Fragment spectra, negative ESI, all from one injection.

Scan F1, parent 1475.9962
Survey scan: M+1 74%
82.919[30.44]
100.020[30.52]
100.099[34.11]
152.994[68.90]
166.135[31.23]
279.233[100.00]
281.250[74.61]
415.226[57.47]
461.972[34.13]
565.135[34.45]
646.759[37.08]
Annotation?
A weak lead: CL 74:8, C83H146O17P2, [M-H]-. tR 15.4 min. CE 25.

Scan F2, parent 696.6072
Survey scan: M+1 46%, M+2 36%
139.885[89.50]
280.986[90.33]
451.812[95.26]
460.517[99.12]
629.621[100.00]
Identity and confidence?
Reads as inorganic or metal-containing ion. (p = 0.65). tR 13.4 min. CE 25.

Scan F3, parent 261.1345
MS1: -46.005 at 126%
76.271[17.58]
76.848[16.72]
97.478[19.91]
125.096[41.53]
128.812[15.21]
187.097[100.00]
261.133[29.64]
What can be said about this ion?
Ion formula C12H21O6-; adduct and structure open. tR 17.7 min. CE 25.

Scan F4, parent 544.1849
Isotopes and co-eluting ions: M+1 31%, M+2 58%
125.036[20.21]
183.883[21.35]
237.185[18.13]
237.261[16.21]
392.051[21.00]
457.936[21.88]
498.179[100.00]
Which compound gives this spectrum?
Mass differences fit CH2O2 to 498.179. tR 20.0 min. CE 25.

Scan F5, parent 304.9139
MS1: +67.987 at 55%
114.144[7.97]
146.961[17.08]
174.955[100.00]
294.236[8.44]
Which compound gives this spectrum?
Reads as inorganic or metal-containing ion. (p = 0.65). tR 22.3 min. CE 25.

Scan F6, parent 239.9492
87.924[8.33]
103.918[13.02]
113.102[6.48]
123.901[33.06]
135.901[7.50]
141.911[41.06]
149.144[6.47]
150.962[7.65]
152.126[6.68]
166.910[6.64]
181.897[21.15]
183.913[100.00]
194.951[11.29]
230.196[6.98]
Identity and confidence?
Reads as inorganic or metal-containing ion. (p = 0.80). tR 13.8 min. CE 25.

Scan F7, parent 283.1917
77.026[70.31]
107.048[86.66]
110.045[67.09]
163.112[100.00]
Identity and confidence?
Ion formula C16H27O4-; adduct and structure open. The spectrum may be mixed. tR 18.0 min. CE 25.

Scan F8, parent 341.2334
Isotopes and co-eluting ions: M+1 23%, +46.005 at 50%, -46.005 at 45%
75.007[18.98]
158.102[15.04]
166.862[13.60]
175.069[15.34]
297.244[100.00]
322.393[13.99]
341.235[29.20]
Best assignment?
Ion formula probably C19H33O5-. (p = 0.81). tR 16.9 min. CE 25.
Annotated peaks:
341.235 precursor
297.244 C18H33O3- (loss of CO2)

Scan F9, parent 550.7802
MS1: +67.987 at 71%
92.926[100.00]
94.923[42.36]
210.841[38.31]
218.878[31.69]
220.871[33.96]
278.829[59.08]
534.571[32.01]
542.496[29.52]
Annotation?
Reads as inorganic or metal-containing ion. (p = 0.65). tR 19.9 min. CE 25.

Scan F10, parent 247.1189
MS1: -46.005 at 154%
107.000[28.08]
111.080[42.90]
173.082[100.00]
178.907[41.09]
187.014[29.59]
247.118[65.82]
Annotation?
Ion formula probably C11H19O6-. tR 21.7 min. CE 25.

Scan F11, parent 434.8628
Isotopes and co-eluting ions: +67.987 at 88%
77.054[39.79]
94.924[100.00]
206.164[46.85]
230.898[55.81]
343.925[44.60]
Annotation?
Reads as inorganic or metal-containing ion. (p = 0.65). tR 18.4 min. CE 25.

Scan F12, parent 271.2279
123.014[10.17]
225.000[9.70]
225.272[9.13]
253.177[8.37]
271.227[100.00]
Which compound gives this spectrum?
Ion formula probably C16H31O3-. tR 14.1 min. CE 25.

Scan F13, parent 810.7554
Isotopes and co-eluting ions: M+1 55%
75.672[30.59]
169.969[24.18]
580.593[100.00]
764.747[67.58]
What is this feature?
Ion formula probably C50H100NO6-. tR 15.9 min. CE 25.

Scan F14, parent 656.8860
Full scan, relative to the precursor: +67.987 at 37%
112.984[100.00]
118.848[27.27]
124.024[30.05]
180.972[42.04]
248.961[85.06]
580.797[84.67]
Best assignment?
Reads as inorganic or metal-containing ion. (p = 0.80). tR 19.9 min. CE 25.

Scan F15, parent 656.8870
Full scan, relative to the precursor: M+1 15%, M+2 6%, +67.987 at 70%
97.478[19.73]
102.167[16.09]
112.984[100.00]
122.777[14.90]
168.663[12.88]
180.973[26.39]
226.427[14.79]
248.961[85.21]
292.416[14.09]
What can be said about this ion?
Reads as inorganic or metal-containing ion. (p = 0.80). tR 21.0 min. CE 25.

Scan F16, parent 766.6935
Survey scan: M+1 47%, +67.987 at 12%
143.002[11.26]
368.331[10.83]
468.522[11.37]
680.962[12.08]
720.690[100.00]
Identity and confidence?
Ion formula C47H92NO6-; adduct and structure open. tR 15.3 min. CE 25.

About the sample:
Instrument: Thermo Q Exactive Orbitrap
Study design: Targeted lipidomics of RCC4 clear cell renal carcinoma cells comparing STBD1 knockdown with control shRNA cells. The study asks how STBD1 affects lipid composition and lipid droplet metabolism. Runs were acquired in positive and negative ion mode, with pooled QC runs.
Method: negative ion mode
Run type: pooled QC
This injection: material: Renal cancer cells (RCC4); sample source: Renal cancer cells (RCC4) Factor Value[Ion
Data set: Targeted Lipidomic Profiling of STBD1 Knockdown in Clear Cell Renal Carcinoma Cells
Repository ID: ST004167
